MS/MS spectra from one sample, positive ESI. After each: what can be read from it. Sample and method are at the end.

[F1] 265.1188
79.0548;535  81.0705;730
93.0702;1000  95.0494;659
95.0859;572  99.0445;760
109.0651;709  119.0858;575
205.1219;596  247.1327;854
Ion formula C13H17N2O4+; adduct and structure open. This scan alone may not settle the call. (p = 0.94). It comes off at 6.6 min.

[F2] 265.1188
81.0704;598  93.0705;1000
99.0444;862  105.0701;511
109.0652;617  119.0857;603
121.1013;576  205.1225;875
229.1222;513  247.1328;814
Ion formula C13H17N2O4+; adduct and structure open. This scan alone may not settle the call. (p = 0.94). It comes off at 6.6 min.

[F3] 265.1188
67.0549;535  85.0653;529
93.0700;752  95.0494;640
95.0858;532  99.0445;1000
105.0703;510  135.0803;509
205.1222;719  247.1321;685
Ion formula C13H17N2O4+; adduct and structure open. This scan alone may not settle the call. (p = 0.94). It comes off at 6.6 min.

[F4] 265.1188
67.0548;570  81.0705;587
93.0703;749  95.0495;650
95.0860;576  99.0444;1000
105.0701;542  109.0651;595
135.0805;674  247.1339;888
Ion formula C13H17N2O4+; adduct and structure open. This scan alone may not settle the call. (p = 0.94). It comes off at 6.6 min.

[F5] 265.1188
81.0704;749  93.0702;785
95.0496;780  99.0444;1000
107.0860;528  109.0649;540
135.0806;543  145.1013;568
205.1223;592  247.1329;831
Ion formula C13H17N2O4+; adduct and structure open. This scan alone may not settle the call. (p = 0.94). It comes off at 6.6 min.

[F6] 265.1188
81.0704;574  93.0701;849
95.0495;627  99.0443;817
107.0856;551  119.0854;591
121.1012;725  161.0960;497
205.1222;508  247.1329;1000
Ion formula C13H17N2O4+; adduct and structure open. This scan alone may not settle the call. (p = 0.93). It comes off at 6.7 min.

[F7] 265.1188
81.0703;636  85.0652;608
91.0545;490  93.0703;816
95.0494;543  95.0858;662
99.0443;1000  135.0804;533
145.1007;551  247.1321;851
Ion formula C13H17N2O4+; adduct and structure open. This scan alone may not settle the call. (p = 0.93). It comes off at 6.7 min.

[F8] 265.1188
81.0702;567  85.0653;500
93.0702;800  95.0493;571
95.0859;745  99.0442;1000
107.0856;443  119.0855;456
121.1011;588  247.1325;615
Ion formula C13H17N2O4+; adduct and structure open. This scan alone may not settle the call. (p = 0.93). It comes off at 6.7 min.

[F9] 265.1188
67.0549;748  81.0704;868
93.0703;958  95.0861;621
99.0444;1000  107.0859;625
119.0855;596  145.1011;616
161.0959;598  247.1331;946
Ion formula C13H17N2O4+; adduct and structure open. This scan alone may not settle the call. (p = 0.93). It comes off at 6.7 min.

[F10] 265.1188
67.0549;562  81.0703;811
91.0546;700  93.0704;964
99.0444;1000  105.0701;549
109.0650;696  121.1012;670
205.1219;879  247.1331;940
Ion formula C13H17N2O4+; adduct and structure open. This scan alone may not settle the call. (p = 0.93). It comes off at 6.8 min.

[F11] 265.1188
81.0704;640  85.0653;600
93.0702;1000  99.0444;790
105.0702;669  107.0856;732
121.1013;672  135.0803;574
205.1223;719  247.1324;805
Ion formula C13H17N2O4+; adduct and structure open. This scan alone may not settle the call. (p = 0.93). It comes off at 6.8 min.

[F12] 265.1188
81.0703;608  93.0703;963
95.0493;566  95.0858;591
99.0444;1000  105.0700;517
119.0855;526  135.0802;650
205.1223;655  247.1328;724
Ion formula C13H17N2O4+; adduct and structure open. This scan alone may not settle the call. (p = 0.93). It comes off at 6.8 min.

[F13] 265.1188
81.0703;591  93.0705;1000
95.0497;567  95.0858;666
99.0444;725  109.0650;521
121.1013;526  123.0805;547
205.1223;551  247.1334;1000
Ion formula C13H17N2O4+; adduct and structure open. This scan alone may not settle the call. (p = 0.93). It comes off at 6.8 min.

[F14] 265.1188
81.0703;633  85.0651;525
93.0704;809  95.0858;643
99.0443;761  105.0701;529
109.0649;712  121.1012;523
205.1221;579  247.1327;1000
Ion formula C13H17N2O4+; adduct and structure open. This scan alone may not settle the call. (p = 0.93). It comes off at 6.9 min.

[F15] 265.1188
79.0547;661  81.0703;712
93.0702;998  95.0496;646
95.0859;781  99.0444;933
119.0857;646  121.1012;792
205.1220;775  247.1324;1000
Ion formula C13H17N2O4+; adduct and structure open. This scan alone may not settle the call. (p = 0.93). It comes off at 6.9 min.

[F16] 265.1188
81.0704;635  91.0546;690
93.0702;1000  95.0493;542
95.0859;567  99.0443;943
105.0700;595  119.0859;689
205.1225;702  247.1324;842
Ion formula C13H17N2O4+; adduct and structure open. This scan alone may not settle the call. (p = 0.93). It comes off at 7.0 min.

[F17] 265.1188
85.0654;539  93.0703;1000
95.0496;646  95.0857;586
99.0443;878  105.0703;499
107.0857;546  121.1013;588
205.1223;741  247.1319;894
Ion formula C13H17N2O4+; adduct and structure open. This scan alone may not settle the call. (p = 0.93). It comes off at 7.0 min.

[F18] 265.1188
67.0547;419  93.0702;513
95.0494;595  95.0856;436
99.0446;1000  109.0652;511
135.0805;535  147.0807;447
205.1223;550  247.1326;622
Ion formula C13H17N2O4+; adduct and structure open. This scan alone may not settle the call. (p = 0.93). It comes off at 7.0 min.

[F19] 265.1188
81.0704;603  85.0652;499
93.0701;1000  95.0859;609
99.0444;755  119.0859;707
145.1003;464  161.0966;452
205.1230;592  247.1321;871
Ion formula C13H17N2O4+; adduct and structure open. This scan alone may not settle the call. (p = 0.93). It comes off at 7.0 min.

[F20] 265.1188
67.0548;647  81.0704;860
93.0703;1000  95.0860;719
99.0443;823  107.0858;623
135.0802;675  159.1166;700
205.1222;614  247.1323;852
Ion formula C13H17N2O4+; adduct and structure open. This scan alone may not settle the call. (p = 0.93). It comes off at 7.1 min.

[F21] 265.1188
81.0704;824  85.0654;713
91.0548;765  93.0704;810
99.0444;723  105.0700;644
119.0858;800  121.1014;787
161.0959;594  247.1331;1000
Ion formula C13H17N2O4+; adduct and structure open. This scan alone may not settle the call. (p = 0.93). It comes off at 7.1 min.

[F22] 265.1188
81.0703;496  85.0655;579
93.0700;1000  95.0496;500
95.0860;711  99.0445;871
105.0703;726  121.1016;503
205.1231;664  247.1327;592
Ion formula C13H17N2O4+; adduct and structure open. This scan alone may not settle the call. (p = 0.93). It comes off at 7.1 min.

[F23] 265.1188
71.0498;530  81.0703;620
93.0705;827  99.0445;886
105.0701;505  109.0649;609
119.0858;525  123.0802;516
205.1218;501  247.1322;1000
Ion formula C13H17N2O4+; adduct and structure open. This scan alone may not settle the call. (p = 0.93). It comes off at 7.2 min.

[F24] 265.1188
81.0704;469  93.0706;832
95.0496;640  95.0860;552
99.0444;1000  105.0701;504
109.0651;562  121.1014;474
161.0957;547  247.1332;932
Ion formula C13H17N2O4+; adduct and structure open. This scan alone may not settle the call. (p = 0.93). It comes off at 7.2 min.

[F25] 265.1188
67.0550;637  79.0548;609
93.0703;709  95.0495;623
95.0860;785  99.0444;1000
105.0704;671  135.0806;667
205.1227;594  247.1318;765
C13H17N2O4+; most likely C13H16N2O4 as [M+H]+. No structure assigned. This scan alone may not settle the call. (p = 0.73). It comes off at 7.3 min.
Possible structures for C13H16N2O4 [M+H]+ (probability): Phenylacetylglutamine, NC(=O)CCC(NC(=O)Cc1ccccc1)C(=O)O: 0.23 | something else: 0.77

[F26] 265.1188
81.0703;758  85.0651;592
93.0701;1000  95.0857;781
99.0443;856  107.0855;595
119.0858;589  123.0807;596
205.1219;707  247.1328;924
C13H17N2O4+; most likely C13H16N2O4 as [M+H]+. No structure assigned. This scan alone may not settle the call. (p = 0.73). It comes off at 7.3 min.
Possible structures for C13H16N2O4 [M+H]+ (probability): Phenylacetylglutamine, NC(=O)CCC(NC(=O)Cc1ccccc1)C(=O)O: 0.23 | something else: 0.77

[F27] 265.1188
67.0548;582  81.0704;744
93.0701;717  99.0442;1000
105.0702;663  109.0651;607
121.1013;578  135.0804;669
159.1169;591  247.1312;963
C13H17N2O4+; most likely C13H16N2O4 as [M+H]+. No structure assigned. This scan alone may not settle the call. (p = 0.73). It comes off at 7.3 min.
Possible structures for C13H16N2O4 [M+H]+ (probability): Phenylacetylglutamine, NC(=O)CCC(NC(=O)Cc1ccccc1)C(=O)O: 0.23 | something else: 0.77

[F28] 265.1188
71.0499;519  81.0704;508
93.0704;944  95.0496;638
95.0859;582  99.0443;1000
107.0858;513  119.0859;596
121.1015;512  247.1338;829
C13H17N2O4+; most likely C13H16N2O4 as [M+H]+. No structure assigned. This scan alone may not settle the call. (p = 0.73). It comes off at 7.3 min.
Possible structures for C13H16N2O4 [M+H]+ (probability): Phenylacetylglutamine, NC(=O)CCC(NC(=O)Cc1ccccc1)C(=O)O: 0.23 | something else: 0.77

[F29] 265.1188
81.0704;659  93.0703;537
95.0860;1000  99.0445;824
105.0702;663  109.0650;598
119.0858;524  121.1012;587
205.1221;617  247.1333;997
C13H17N2O4+; most likely C13H16N2O4 as [M+H]+. No structure assigned. This scan alone may not settle the call. (p = 0.73). It comes off at 7.4 min.
Possible structures for C13H16N2O4 [M+H]+ (probability): Phenylacetylglutamine, NC(=O)CCC(NC(=O)Cc1ccccc1)C(=O)O: 0.23 | something else: 0.77

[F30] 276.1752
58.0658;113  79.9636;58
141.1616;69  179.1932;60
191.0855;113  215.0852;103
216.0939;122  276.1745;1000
Peaks explained: 191.0855 C15H11+, 58.0658 C3H8N+. Tentatively cyclobenzaprine, CN(C)CCC=C1c2ccccc2C=Cc2ccccc21 (C20H21N, [M+H]+). Class: Dibenzocycloheptenes. (p = 0.56). It comes off at 7.4 min.
Possible structures (probability): cyclobenzaprine, CN(C)CCC=C1c2ccccc2C=Cc2ccccc21 as [M+H]+: 0.56 | CN(C)CCCC1(O)c2ccccc2C=Cc2ccccc21 as [M+H-H2O]+: 0.05 | CCNCCC=C1c2ccccc2C=Cc2ccccc21 as [M+H]+: 0.05 | something else: 0.34

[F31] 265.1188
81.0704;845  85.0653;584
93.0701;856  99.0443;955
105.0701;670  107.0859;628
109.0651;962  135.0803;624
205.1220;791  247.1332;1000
C13H17N2O4+; most likely C13H16N2O4 as [M+H]+. No structure assigned. This scan alone may not settle the call. (p = 0.73). It comes off at 7.4 min.
Possible structures for C13H16N2O4 [M+H]+ (probability): Phenylacetylglutamine, NC(=O)CCC(NC(=O)Cc1ccccc1)C(=O)O: 0.23 | something else: 0.77

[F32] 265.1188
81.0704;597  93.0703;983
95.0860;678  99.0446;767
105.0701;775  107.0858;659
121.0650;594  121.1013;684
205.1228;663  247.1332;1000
C13H17N2O4+; most likely C13H16N2O4 as [M+H]+. No structure assigned. This scan alone may not settle the call. (p = 0.73). It comes off at 7.5 min.
Possible structures for C13H16N2O4 [M+H]+ (probability): Phenylacetylglutamine, NC(=O)CCC(NC(=O)Cc1ccccc1)C(=O)O: 0.23 | something else: 0.77

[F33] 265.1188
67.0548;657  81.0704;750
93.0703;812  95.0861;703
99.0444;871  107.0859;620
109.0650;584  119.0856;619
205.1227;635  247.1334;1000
C13H17N2O4+; most likely C13H16N2O4 as [M+H]+. No structure assigned. This scan alone may not settle the call. (p = 0.73). It comes off at 7.5 min.
Possible structures for C13H16N2O4 [M+H]+ (probability): Phenylacetylglutamine, NC(=O)CCC(NC(=O)Cc1ccccc1)C(=O)O: 0.23 | something else: 0.77

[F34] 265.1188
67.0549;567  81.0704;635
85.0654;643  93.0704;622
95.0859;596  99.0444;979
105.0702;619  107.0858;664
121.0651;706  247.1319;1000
Ion formula C13H17N2O4+; adduct and structure open. This scan alone may not settle the call. (p = 0.98). It comes off at 7.6 min.

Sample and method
MS platform: Q Exactive Plus
Material: mix of six standards
Run type: standard
Title: Swabbing Project Massive Documents data
